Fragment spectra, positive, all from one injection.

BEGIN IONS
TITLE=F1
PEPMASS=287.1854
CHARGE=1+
69.0699 7 C5H9+
95.0853 6 C7H11+ (loss of C8H16O5)
97.0642 10 C6H9O+ (loss of C9H18O4)
107.0851 11 C8H11+ (loss of C7H16O5)
119.0854 7 C9H11+ (loss of C6H16O5)
121.1002 9 C9H13+ (loss of C6H14O5)
135.1166 86 C10H15+ (loss of C5H12O5)
145.1013 12 C11H13+ (loss of C4H14O5)
153.1270 100 C10H17O+ (loss of C5H10O4)
163.1113 20
181.1218 13 C11H17O2+ (loss of C4H10O3)
185.0962 7 C13H13O+ (loss of C2H14O4)
185.1329 8
185.1533 8 C11H21O2+ (loss of C4H6O3)
195.1382 6 C12H19O2+ (loss of C3H8O3)
199.1118 7 C14H15O+ (loss of CH12O4)
199.1330 10 C11H19O3+ (loss of C4H8O2)
199.1482 7
213.0909 7
213.1270 11
213.1639 6
217.1427 58 C11H21O4+ (loss of C4H6O)
227.1078 11
227.1432 14
229.1226 7
231.1586 57 C12H23O4+ (loss of C3H4O)
241.1229 11
241.1574 17
241.2354 19
245.1531 10
259.1325 6
259.1695 10
269.1166 11
269.1532 27
269.1902 9
287.1830 23 C15H27O5+ (precursor)
END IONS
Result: Best ion formula, uncertain: C15H27O5+. This scan alone may not settle the call. Confidence 0.90. RT = 416 s

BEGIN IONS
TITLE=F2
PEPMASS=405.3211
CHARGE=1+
53.9732 31
65.9245 33
67.0539 38 C5H7+
81.0649 30
81.0694 97 C6H9+
93.0692 34 C7H9+
95.0850 88 C7H11+
109.1008 100 C8H13+
121.1004 75 C9H13+
123.1161 64 C9H15+
125.0954 66 C8H13O+
133.1004 83 C10H13+
135.0799 38 C9H11O+
135.1170 33 C10H15+
147.1161 36 C11H15+
153.0557 37
159.1160 60 C12H15+
161.1319 70 C12H17+
163.1487 40
165.0906 40 C10H13O2+
173.0956 62 C12H13O+
243.1371 38
264.0296 36
285.2410 89 C17H33O3+ (loss of C5H12O3)
387.1815 42
END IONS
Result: Best ion formula, uncertain: C22H45O6+. Confidence 0.60. RT = 566 s.
Chance of each structure for C22H44O6 [M+H]+: 3,5,10,14,15-pentahydroxy-12,16-dimethylicosan-2-one, CCCCC(C)C(O)C(O)CC(C)CC(O)CCCCC(O)CC(O)C(C)=O: 20%; 1,3-dihydroxypropan-2-yl 9-hydroxy-10-methoxyoctadecanoate, CCCCCCCCC(OC)C(O)CCCCCCCC(=O)OC(CO)CO: 6%; 2,5,10,14,15-pentahydroxy-12,16-dimethylicosan-3-one, CCCCC(C)C(O)C(O)CC(C)CC(O)CCCCC(O)CC(=O)C(C)O: 4%; none of these: 70%

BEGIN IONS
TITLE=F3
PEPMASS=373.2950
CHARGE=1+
67.0539 9 C5H7+
69.0696 17 C5H9+
71.0852 12 C5H11+
81.0695 30 C6H9+
83.0851 30 C6H11+
95.0851 42 C7H11+
97.1007 31 C7H13+
107.0853 9 C8H11+
109.1007 38 C8H13+
111.1164 16 C8H15+
119.0852 9 C9H11+
121.1008 19 C9H13+
123.1164 24 C9H15+
133.1008 16 C10H13+
135.1166 10 C10H15+
137.0959 9 C9H13O+
137.1322 15 C10H17+
139.1114 12 C9H15O+
141.1271 20 C9H17O+
147.1165 13 C11H15+
149.1323 9 C11H17+
151.1112 9 C10H15O+
155.1063 9 C9H15O2+
155.1427 20 C10H19O+
161.1321 13 C12H17+
163.1477 7 C12H19+
165.1270 6 C11H17O+
173.1169 14 C9H17O3+
175.1477 9 C13H19+ (loss of C8H22O5)
245.2259 26 C18H29+ (loss of C3H12O5)
253.2522 11 C17H33O+ (loss of C4H8O4)
263.2364 27 C18H31O+ (loss of C3H10O4)
281.2465 7 C18H33O2+ (loss of C3H8O3)
337.2744 10
355.2867 21
373.2937 100 C21H41O5+ (precursor)
END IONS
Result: A weak lead: MG 18:1;O, C21H40O5, [M+H]+. Confidence 0.68. RT = 506 s

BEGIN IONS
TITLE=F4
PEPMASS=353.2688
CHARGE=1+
67.0539 7 C5H7+
69.0695 15 C5H9+
81.0695 20 C6H9+
83.0851 15 C6H11+
93.0694 13 C7H9+
95.0851 25 C7H11+
97.0641 4 C6H9O+
97.1007 7 C7H13+
107.0851 16 C8H11+
109.1007 21 C8H13+
111.0800 4 C7H11O+
121.1007 27 C9H13+
123.1163 12 C9H15+
131.0852 5 C10H11+
135.1164 36 C10H15+
137.1320 9 C10H17+
145.1007 4 C11H13+
149.0956 6 C10H13O+
149.1321 15 C11H17+
151.1476 8 C11H19+
153.0907 5 C9H13O2+
153.1269 100 C10H17O+
159.1163 5 C12H15+ (loss of C9H22O4)
161.1321 6 C12H17+ (loss of C9H20O4)
163.1114 5 C11H15O+ (loss of C10H22O3)
163.1477 8 C12H19+ (loss of C9H18O4)
167.1428 6 C11H19O+ (loss of C10H18O3)
173.1319 5 C13H17+ (loss of C8H20O4)
181.1220 4 C11H17O2+ (loss of C10H20O2)
181.1582 5 C12H21O+ (loss of C9H16O3)
233.2258 28 C17H29+ (loss of C4H8O4)
243.2101 16 C18H27+ (loss of C3H10O4)
251.2362 23 C17H31O+ (loss of C4H6O3)
261.2206 32 C18H29O+ (loss of C3H8O3)
279.2311 39 C18H31O2+ (loss of C3H6O2)
353.2685 34 C21H37O4+ (precursor)
END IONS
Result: A weak lead: MG 18:2;O, C21H38O5, [M+H-H2O]+. Confidence 0.53. RT = 570 s

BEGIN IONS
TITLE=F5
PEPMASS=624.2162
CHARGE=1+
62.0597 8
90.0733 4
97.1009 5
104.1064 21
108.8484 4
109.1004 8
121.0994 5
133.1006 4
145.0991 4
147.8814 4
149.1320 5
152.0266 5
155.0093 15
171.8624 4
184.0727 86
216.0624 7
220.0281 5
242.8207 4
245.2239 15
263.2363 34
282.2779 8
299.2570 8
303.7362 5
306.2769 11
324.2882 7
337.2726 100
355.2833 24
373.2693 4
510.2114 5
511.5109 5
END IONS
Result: Small ions: 149.1320 C11H17+, 109.1004 C8H13+, 104.1064 C5H14NO+, 62.0597 C2H8NO+. RT = 521 s

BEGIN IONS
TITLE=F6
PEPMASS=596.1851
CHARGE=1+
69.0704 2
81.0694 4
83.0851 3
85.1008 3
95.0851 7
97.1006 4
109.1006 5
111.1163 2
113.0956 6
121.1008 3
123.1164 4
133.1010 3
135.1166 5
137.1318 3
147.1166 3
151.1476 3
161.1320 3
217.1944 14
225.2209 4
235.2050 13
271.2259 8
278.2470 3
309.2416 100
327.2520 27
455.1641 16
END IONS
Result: Neutral losses: C2H8NO4P to 455.1641. Small ions: 113.0956 C7H13O+, 95.0851 C7H11+. RT = 472 s

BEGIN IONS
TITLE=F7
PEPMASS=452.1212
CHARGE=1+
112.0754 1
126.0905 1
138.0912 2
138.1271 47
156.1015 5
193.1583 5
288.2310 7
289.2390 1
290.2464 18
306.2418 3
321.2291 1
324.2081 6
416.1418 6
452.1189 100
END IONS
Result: Neutral losses: HCl to 416.1418. Small ions: 156.1015 C8H14NO2+, 138.1271 C9H16N+. RT = 423 s

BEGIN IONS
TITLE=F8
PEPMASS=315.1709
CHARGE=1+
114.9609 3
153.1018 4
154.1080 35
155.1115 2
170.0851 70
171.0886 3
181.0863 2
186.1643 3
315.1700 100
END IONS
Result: Small ions: 154.1080 C6H12N5+, 153.1018 C8H13N2O+. RT = 558 s

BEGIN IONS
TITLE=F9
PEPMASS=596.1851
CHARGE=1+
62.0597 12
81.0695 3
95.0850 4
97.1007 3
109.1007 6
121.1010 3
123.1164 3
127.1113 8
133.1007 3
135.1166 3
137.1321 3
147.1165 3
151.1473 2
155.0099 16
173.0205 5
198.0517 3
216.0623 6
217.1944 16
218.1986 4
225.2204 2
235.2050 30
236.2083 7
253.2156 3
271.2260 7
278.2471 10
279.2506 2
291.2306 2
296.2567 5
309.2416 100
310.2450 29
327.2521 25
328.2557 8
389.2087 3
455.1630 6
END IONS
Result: Small ions: 127.1113 C8H15O+, 109.1007 C8H13+, 62.0597 C2H8NO+. RT = 486 s

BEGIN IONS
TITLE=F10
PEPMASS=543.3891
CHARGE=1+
67.0538 13 C5H7+
69.0695 31 C5H9+
81.0694 41 C6H9+
83.0851 46 C6H11+
93.0693 15 C7H9+
95.0850 52 C7H11+
97.1007 78 C7H13+
107.0851 26 C8H11+
109.1007 49 C8H13+
111.1163 18 C8H15+
119.0849 17 C9H11+
121.1007 26 C9H13+
123.1163 27 C9H15+
125.0956 80 C8H13O+
133.1008 32 C10H13+
135.1165 19 C10H15+
137.0957 10 C9H13O+
137.1321 16 C10H17+
139.1114 9 C9H15O+
143.1063 12 C8H15O2+
147.1165 28 C11H15+
149.1321 17 C11H17+
151.1113 13 C10H15O+
155.1424 9 C10H19O+
161.1320 26 C12H17+
163.1474 21 C12H19+
165.1267 12 C11H17O+
171.1010 26 C9H15O3+
175.1476 22 C13H19+
189.1116 100 C9H17O4+
189.1630 9 C14H21+
227.1272 63 C12H19O4+
245.1376 61 C12H21O5+
245.2256 55 C18H29+
263.2361 46 C18H31O+
337.2735 16 C21H37O3+
END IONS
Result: Best ion formula, uncertain: C30H55O8+. RT = 564 s

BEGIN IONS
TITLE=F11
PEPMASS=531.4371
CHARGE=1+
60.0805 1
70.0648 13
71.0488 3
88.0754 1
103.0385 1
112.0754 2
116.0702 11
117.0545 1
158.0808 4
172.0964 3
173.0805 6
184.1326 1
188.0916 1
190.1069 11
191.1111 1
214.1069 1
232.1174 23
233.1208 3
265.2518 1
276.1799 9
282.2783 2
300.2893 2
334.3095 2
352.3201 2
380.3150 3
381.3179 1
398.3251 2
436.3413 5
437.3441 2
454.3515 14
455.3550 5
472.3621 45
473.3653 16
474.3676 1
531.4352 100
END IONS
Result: Neutral losses: C3H9N to 472.3621. Small ions: 172.0964 C8H14NO3+, 158.0808 C7H12NO3+, 116.0702 C5H10NO2+, 71.0488 C4H7O+, 70.0648 C4H8N+. RT = 524 s

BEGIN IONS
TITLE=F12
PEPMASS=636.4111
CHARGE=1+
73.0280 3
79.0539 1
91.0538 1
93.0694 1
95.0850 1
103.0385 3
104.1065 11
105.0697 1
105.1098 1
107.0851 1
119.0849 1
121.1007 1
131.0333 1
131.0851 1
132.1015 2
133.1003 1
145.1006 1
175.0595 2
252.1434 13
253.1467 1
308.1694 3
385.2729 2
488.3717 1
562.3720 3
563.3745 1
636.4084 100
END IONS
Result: Ranked ion formulas (unconfirmed): C35H58NO9+ (score 0.79, explains 92%). Under C35H58NO9+: main product ions: 562.3720 C32H52NO7+, 488.3717 C30H50NO4+, 385.2729 C25H37O3+, 308.1694 C13H26NO7+, 252.1434 C10H22NO6+, 175.0595 C7H11O5+, 145.1006 C11H13+, 133.1003 C10H13+, 131.0851 C10H11+, 131.0333 C5H7O4+, 121.1007 C9H13+, 119.0849 C9H11+, 107.0851 C8H11+, 105.0697 C8H9+, 103.0385 C4H7O3+, 95.0850 C7H11+, 93.0694 C7H9+, 91.0538 C7H7+, 79.0539 C6H7+, 73.0280 C3H5O2+. RT = 521 s

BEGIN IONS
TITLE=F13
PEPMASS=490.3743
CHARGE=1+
86.0960 1
104.1065 31 C5H14NO+
132.1015 11 C6H14NO2+
178.1068 4 C7H16NO4+
252.1437 1
490.3724 100 C26H52NO7+ (precursor)
END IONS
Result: Likely LDGCC 16:0, CCCCCCCCCCCCCCCC(=O)OCC(O)COC(OCC[N+](C)(C)C)C(=O)[O-] or a close isomer (C26H51NO7, [M+H]+). Confidence 0.84. RT = 543 s.
Chance of each structure for C26H51NO7 [M+H]+: LDGCC 16:0, CCCCCCCCCCCCCCCC(=O)OCC(O)COC(OCC[N+](C)(C)C)C(=O)[O-]: 84%; none of these: 16%

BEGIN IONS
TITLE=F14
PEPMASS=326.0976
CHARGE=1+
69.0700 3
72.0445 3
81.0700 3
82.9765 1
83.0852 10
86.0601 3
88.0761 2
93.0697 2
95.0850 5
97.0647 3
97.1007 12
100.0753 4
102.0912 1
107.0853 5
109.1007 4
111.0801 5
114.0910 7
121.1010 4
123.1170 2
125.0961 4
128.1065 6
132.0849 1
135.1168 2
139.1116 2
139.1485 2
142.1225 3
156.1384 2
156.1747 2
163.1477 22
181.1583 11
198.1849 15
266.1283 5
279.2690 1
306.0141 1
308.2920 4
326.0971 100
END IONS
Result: Small ions: 128.1065 C7H14NO+, 125.0961 C8H13O+, 121.1010 C9H13+, 114.0910 C6H12NO+, 111.0801 C7H11O+, 109.1007 C8H13+, 107.0853 C8H11+, 100.0753 C5H10NO+, 97.1007 C7H13+, 97.0647 C6H9O+, 95.0850 C7H11+, 93.0697 C7H9+, 86.0601 C4H8NO+, 83.0852 C6H11+, 81.0700 C6H9+, 72.0445 C3H6NO+, 69.0700 C5H9+. RT = 552 s

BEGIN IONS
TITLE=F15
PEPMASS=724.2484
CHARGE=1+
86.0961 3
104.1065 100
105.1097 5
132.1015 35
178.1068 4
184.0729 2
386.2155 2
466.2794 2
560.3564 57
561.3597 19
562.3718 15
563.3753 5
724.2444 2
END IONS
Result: Small ions: 132.1015 C6H14NO2+, 104.1065 C5H14NO+. RT = 547 s

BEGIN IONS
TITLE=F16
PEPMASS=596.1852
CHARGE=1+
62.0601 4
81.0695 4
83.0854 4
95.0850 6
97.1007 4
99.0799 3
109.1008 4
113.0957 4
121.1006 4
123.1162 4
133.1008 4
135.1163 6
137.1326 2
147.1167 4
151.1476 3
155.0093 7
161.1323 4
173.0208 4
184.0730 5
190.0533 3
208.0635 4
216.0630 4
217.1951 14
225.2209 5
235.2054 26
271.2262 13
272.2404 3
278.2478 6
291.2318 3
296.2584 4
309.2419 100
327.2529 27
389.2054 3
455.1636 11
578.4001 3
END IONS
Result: Neutral losses: C2H8NO4P to 455.1636. Small ions: 135.1163 C10H15+, 95.0850 C7H11+. RT = 474 s

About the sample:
Source given for the study: environmental samples
Mass spectrometer: LTQ Orbitrap Elite
Study design: Coastal water and aerosol samples were collected near a sewage-polluted river mouth and at a reference site to test whether coastal water pollution transfers to air in sea spray aerosol. Non-targeted LC-MS/MS was used to find chemical links between polluted water and aerosol.
This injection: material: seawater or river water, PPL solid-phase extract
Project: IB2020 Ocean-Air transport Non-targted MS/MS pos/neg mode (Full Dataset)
